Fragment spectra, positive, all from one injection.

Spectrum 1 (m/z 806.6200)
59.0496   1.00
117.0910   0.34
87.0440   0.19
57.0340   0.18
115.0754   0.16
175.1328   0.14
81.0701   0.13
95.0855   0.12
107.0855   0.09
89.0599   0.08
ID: By mass alone: 117.0910 C6H13O2+, 115.0754 C6H11O2+, 107.0855 C8H11+, 95.0855 C7H11+, 89.0599 C4H9O2+, 87.0440 C4H7O2+, 81.0701 C6H9+, 59.0496 C3H7O+, 57.0340 C3H5O+. Formula: undetermined. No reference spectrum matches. Retention 6.9 min.

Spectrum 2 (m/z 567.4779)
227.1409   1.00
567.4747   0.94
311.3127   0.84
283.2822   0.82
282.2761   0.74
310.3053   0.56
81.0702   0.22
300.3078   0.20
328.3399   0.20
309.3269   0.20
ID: By mass alone: 81.0702 C6H9+. Formula: undetermined. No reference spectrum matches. Retention 7.4 min.

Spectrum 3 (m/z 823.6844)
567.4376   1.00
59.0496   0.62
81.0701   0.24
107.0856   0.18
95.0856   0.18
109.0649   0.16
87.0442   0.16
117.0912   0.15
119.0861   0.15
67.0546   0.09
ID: By mass alone: 119.0861 C9H11+, 117.0912 C6H13O2+, 109.0649 C7H9O+, 107.0856 C8H11+, 95.0856 C7H11+, 87.0442 C4H7O2+, 81.0701 C6H9+, 67.0546 C5H7+, 59.0496 C3H7O+. Formula: undetermined. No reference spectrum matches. Retention 7.0 min.

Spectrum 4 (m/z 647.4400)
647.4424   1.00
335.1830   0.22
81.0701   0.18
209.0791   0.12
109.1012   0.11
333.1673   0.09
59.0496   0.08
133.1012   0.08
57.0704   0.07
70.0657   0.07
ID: By mass alone: 109.1012 C8H13+, 81.0701 C6H9+, 70.0657 C4H8N+, 59.0496 C3H7O+, 57.0704 C4H9+. Formula: undetermined. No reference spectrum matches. Retention 6.9 min.

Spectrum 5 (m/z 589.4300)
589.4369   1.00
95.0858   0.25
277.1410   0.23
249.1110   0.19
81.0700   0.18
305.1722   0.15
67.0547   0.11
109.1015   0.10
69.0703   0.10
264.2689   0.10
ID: By mass alone: 109.1015 C8H13+, 95.0858 C7H11+, 81.0700 C6H9+, 69.0703 C5H9+, 67.0547 C5H7+. Formula: undetermined. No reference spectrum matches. Retention 6.7 min.

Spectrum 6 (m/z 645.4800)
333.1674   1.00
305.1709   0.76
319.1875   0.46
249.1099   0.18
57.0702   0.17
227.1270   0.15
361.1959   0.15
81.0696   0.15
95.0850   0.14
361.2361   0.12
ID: Ion formula probably C36H66N2NaO6+. This ion alone may not settle the call. Estimated probability 0.67. Retention 6.7 min.
Peaks: 57.0702 = C4H9+; 81.0696 = C6H9+; 95.0850 = C7H11+; 227.1270 = C12H19O4+; 249.1099 = C12H18NaO4+; 305.1709 = C13H25N2O6+; 333.1674 = C17H26NaO5+

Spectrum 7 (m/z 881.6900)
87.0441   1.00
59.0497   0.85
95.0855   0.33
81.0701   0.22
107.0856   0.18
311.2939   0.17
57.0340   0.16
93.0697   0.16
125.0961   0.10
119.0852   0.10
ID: By mass alone: 119.0852 C9H11+, 107.0856 C8H11+, 95.0855 C7H11+, 93.0697 C7H9+, 87.0441 C4H7O2+, 81.0701 C6H9+, 59.0497 C3H7O+, 57.0340 C3H5O+. Formula: undetermined. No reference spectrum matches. Retention 7.0 min.

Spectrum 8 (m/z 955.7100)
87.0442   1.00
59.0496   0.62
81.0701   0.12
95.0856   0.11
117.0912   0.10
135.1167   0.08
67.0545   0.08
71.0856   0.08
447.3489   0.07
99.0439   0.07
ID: By mass alone: 135.1167 C10H15+, 117.0912 C6H13O2+, 95.0856 C7H11+, 87.0442 C4H7O2+, 81.0701 C6H9+, 71.0856 C5H11+, 67.0545 C5H7+, 59.0496 C3H7O+. Formula: undetermined. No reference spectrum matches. Retention 7.4 min.

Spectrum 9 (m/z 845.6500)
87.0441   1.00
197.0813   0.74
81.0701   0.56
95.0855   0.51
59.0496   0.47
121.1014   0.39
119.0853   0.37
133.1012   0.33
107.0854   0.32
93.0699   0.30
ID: By mass alone: 119.0853 C9H11+, 107.0854 C8H11+, 95.0855 C7H11+, 93.0699 C7H9+, 87.0441 C4H7O2+, 81.0701 C6H9+, 59.0496 C3H7O+. Formula: undetermined. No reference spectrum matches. Retention 7.2 min.

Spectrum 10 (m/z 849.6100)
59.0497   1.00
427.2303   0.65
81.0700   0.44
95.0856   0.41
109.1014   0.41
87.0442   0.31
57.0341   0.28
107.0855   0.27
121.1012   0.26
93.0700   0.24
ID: By mass alone: 109.1014 C8H13+, 107.0855 C8H11+, 95.0856 C7H11+, 93.0700 C7H9+, 87.0442 C4H7O2+, 81.0700 C6H9+, 59.0497 C3H7O+, 57.0341 C3H5O+. Formula: undetermined. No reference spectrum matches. Retention 7.5 min.

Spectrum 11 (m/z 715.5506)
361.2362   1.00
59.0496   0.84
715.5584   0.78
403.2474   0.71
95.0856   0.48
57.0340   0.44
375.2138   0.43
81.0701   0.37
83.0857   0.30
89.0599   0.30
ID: Candidate ion formulas, none certain: C44H75O7+ 0.82. If right, neutral C44H74O7, [M+H]+. If C44H75O7+: main product ions: 403.2474 C24H35O5+, 361.2362 C22H33O4+, 95.0856 C7H11+, 83.0857 C6H11+, 81.0701 C6H9+, 59.0496 C3H7O+, 57.0340 C3H5O+. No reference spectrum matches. Retention 6.7 min.

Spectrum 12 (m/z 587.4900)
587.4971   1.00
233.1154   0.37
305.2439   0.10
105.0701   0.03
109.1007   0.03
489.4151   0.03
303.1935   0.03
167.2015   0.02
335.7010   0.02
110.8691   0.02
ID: By mass alone: 109.1007 C8H13+, 105.0701 C8H9+. Formula: undetermined. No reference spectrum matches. Retention 7.6 min.

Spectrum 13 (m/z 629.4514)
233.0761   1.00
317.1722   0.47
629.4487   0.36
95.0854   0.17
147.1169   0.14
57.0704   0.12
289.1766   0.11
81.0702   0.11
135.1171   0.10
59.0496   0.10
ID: Ion formula probably C37H61N2O6+. Estimated probability 0.51. Retention 7.2 min.
Peaks: 57.0704 = C4H9+; 59.0496 = C3H7O+; 81.0702 = C6H9+; 95.0854 = C7H11+; 135.1171 = C10H15+; 147.1169 = C11H15+; 233.0761 = C8H13N2O6+; 289.1766 = C13H25N2O5+; 317.1722 = C14H25N2O6+; 629.4487 = C37H61N2O6+ precursor

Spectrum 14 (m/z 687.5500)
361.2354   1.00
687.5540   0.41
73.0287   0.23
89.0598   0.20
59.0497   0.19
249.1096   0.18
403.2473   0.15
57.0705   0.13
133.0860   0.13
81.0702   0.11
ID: By mass alone: 89.0598 C4H9O2+, 81.0702 C6H9+, 73.0287 C3H5O2+, 59.0497 C3H7O+, 57.0705 C4H9+. Formula: undetermined. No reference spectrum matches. Retention 7.6 min.

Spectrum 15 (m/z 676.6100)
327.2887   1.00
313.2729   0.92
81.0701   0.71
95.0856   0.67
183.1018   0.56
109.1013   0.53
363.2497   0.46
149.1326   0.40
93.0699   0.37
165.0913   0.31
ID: By mass alone: 149.1326 C11H17+, 109.1013 C8H13+, 95.0856 C7H11+, 93.0699 C7H9+, 81.0701 C6H9+. Candidate ion formulas, none certain: C39H82NO7+ 0.23. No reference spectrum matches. Retention 6.8 min.

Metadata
Source: Homo sapiens
Instrument: Q Exactive
Sample metadata: extract: ethanol-water (9:1); material: anal region; clinical group: healthy; method: C18 positive ESI, Q Exactive
Study: Amerindians UrbanizationGradient
Keywords: feces, urine, skin, urban
